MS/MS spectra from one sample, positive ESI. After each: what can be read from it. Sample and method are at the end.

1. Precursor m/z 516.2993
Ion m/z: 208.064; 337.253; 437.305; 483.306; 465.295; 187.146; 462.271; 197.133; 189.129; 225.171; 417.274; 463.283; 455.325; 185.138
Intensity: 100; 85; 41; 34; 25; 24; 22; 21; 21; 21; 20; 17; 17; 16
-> The ion is C26H46NO7S+. A better scan would help confirm this. RT = 4.4 min

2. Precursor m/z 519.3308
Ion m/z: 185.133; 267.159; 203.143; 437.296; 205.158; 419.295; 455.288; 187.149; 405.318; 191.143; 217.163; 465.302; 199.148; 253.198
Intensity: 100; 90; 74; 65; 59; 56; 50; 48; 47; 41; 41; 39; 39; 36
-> The ion is C30H47O7+. RT = 4.9 min

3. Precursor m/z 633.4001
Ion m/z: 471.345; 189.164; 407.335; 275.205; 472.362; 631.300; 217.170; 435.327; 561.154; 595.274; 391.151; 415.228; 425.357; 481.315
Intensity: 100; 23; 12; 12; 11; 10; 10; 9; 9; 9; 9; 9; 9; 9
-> Ion formula probably C36H57O9+. RT = 5.4 min.
Structure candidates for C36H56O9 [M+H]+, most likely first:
- CC1(C(=O)OC2OC(CO)C(O)C(O)C2O)CCC2(C)CCC3(C)C(=CC(=O)C4C5(C)CCC(O)C(C)(C)C5CCC43C)C2C1, p=0.13
- C=C(C)C1CCC2(C(=O)OC3OC(CO)C(O)C(O)C3O)CCC3(C)C(CCC4C5(C)CCC(=O)C(C)(CO)C5CCC43C)C12, p=0.12
- something else, p=0.75
Assigned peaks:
- m/z 481.315 C27H45O7+
- m/z 471.345 C30H47O4+
- m/z 435.327 C30H43O2+
- m/z 407.335 C22H47O6+
- m/z 189.164 C14H21+

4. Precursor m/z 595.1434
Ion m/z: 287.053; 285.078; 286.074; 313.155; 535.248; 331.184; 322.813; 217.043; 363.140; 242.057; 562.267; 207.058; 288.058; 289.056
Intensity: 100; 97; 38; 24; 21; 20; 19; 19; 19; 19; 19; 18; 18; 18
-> The ion is C30H27O13+. A better scan would help confirm this. Much of the strong signal is not assigned to this ion. RT = 4.1 min

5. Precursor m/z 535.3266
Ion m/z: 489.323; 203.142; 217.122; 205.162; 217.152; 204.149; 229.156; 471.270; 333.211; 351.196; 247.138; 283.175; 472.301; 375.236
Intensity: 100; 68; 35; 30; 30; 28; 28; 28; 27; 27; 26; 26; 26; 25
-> Ion formula probably C30H47O8+. A better scan would help confirm this. Much of the strong signal is not assigned to this ion. RT = 4.0 min

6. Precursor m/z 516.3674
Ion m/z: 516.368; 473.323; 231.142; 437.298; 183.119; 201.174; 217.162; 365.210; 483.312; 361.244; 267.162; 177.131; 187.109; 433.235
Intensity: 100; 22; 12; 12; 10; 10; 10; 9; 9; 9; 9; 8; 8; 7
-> Ion formula probably C31H50NO5+. RT = 4.3 min

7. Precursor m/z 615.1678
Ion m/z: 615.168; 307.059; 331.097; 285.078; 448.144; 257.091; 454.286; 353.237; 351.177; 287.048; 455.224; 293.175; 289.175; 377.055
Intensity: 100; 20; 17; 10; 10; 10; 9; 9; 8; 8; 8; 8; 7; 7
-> The ion is C28H32NaO14+. This ion alone may not settle the call. RT = 4.0 min

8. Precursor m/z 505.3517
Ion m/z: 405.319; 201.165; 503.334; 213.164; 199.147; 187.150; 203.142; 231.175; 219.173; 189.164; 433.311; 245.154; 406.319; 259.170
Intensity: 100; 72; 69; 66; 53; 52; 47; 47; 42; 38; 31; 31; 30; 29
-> The ion is C30H49O6+. A better scan would help confirm this. RT = 4.9 min

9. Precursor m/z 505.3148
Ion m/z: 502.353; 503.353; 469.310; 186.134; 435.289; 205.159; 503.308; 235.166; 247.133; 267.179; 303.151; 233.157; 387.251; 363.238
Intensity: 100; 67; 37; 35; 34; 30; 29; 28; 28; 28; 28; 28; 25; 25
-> The ion is C29H45O7+. A better scan would help confirm this. Much of the strong signal is not assigned to this ion. RT = 4.1 min

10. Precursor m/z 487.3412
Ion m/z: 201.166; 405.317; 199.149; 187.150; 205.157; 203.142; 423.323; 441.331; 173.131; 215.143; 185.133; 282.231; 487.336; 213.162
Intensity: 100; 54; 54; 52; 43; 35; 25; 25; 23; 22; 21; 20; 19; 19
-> The ion is C30H47O5+. RT = 4.9 min

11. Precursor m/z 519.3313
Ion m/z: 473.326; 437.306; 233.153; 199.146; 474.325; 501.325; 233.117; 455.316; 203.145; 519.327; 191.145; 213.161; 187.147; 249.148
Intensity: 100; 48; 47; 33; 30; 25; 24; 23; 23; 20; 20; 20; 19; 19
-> C30H47O7+; most likely C30H46O7 as [M+H]+. No structure assigned. RT = 4.4 min

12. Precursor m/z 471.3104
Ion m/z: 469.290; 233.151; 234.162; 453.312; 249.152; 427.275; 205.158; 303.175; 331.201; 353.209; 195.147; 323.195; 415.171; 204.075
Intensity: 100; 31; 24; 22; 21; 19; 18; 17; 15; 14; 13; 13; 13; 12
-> Ion formula probably C29H43O5+. A better scan would help confirm this. Much of the strong signal is not assigned to this ion. RT = 4.6 min

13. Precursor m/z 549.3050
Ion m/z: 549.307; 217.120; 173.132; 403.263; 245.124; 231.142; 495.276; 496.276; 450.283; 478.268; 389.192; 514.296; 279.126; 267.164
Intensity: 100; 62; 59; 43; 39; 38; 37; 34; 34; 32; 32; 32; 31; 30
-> Ion formula probably C30H45O9+. A better scan would help confirm this. RT = 3.7 min

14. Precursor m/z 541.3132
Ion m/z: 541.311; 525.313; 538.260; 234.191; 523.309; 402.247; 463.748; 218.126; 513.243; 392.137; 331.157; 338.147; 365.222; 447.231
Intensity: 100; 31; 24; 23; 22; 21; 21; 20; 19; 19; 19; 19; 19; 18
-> Ion formula probably C30H46NaO7+. A better scan would help confirm this. Much of the strong signal is not assigned to this ion. RT = 4.8 min

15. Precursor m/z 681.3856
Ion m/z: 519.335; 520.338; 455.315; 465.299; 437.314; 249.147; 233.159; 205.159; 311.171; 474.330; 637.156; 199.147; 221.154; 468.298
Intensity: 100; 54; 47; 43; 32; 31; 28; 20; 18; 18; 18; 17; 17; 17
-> Ion formula probably C36H57O12+. A better scan would help confirm this. RT = 3.5 min

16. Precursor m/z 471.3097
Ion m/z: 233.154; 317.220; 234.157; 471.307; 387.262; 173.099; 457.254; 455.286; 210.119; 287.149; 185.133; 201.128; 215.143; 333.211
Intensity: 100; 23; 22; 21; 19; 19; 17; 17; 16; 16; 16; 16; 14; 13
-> Ion formula probably C29H43O5+. Much of the strong signal is not assigned to this ion. RT = 4.6 min

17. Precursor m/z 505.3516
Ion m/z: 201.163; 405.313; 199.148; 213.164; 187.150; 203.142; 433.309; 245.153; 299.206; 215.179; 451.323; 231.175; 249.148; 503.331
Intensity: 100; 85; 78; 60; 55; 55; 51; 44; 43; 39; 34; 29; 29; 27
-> C30H49O6+; most likely C30H48O6 as [M+H]+. No structure assigned. RT = 4.9 min

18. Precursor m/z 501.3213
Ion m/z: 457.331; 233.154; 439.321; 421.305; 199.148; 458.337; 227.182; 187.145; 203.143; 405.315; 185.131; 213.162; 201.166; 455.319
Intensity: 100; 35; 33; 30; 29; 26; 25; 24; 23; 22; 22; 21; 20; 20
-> The ion is C30H45O6+. RT = 5.2 min

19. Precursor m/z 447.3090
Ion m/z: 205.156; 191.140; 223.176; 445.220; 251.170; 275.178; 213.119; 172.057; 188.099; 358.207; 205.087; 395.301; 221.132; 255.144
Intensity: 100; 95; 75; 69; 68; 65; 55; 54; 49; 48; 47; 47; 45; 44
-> Ion formula probably C27H43O5+. A better scan would help confirm this. Much of the strong signal is not assigned to this ion. RT = 4.6 min

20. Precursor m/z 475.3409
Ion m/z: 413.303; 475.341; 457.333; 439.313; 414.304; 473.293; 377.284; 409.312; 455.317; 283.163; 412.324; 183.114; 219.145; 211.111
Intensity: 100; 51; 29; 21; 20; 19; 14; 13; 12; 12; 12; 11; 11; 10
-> Ion formula probably C29H47O5+. RT = 5.0 min.
Assigned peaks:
- m/z 475.341 precursor
- m/z 457.333 C29H45O4+
- m/z 413.303 C27H41O3+
- m/z 377.284 C27H37O+
- m/z 211.111 C15H15O+

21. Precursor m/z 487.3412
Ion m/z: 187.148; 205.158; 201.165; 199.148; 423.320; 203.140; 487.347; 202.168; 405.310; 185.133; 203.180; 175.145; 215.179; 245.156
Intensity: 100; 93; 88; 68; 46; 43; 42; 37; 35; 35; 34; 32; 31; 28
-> The ion is C30H47O5+. RT = 4.9 min

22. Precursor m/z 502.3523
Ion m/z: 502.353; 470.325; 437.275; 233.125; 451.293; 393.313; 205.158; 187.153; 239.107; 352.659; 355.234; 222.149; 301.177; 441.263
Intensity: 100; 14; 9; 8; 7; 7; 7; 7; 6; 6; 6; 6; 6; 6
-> Ion formula probably C30H48NO5+. RT = 3.9 min

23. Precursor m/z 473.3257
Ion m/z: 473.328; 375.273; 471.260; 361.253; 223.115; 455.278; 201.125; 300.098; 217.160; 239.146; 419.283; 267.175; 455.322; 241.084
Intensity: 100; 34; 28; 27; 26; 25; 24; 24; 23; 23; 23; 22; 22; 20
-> Ion formula probably C29H45O5+. A better scan would help confirm this. RT = 4.4 min

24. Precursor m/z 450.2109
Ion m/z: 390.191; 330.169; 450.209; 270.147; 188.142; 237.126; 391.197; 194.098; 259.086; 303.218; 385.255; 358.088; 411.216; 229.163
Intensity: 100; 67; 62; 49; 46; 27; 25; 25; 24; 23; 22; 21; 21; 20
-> Precursor loses C2H4O2 to 390.191, C6H12O6 to 270.147. No confident formula. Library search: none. RT = 5.4 min

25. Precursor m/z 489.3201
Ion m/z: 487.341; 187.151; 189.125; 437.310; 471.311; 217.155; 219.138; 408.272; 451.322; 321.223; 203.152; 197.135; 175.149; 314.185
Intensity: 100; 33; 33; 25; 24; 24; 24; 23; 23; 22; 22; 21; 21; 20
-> Ion formula probably C29H45O6+. A better scan would help confirm this. Much of the strong signal is not assigned to this ion. RT = 5.0 min

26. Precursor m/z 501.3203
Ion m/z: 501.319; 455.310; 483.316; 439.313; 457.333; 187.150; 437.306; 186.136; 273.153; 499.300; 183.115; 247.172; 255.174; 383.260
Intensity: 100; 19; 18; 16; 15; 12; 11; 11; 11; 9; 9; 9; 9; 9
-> The ion is C30H45O6+. A better scan would help confirm this. RT = 4.9 min

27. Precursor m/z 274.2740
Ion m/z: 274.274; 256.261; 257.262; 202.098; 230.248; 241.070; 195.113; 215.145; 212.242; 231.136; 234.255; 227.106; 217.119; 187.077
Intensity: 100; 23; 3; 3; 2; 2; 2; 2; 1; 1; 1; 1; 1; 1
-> The ion is C16H36NO2+. A better scan would help confirm this. RT = 5.3 min

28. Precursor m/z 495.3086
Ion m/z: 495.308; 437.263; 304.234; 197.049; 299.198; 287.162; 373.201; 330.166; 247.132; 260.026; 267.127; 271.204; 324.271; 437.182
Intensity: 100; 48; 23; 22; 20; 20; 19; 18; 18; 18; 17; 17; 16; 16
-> Ion formula probably C29H44NaO5+. This ion alone may not settle the call. RT = 5.1 min

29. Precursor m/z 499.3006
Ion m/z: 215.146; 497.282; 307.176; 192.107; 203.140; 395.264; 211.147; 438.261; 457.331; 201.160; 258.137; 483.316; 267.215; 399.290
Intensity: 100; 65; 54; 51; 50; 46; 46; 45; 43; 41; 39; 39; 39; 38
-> Ion formula probably C28H44NaO6+. A better scan would help confirm this. Much of the strong signal is not assigned to this ion. RT = 5.1 min

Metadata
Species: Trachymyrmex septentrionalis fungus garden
Instrument: maXis
Extract: dichloromethane/methanol
Method: C18 reversed phase, ESI, maXis Q-TOF
Material: fungus garden
Data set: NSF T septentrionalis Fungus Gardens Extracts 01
